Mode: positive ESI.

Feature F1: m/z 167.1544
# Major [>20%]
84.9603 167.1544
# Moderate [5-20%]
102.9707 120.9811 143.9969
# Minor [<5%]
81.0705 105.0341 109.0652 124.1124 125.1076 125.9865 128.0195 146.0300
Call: Ion formula probably C10H19N2+. The call may need more than this one scan. Some main peaks are unassigned, so the spectrum may be mixed. Eluted at 180 s.

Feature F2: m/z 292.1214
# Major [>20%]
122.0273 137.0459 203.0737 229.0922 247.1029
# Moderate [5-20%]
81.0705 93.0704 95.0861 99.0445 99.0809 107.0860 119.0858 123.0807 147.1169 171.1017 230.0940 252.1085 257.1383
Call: Ion formula probably C12H22NO5S+. Eluted at 182 s.

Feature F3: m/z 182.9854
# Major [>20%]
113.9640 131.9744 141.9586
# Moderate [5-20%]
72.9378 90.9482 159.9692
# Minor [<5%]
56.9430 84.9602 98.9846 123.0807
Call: Likely inorganic or metal-containing ion. Estimated probability 0.80. Eluted at 184 s.

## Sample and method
Organism or sample type: Homo sapiens
MS platform: Q Exactive
Study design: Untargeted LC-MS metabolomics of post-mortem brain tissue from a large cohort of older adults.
Run details: material: brain tissue
Data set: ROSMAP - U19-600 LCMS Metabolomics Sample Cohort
Tags: brain
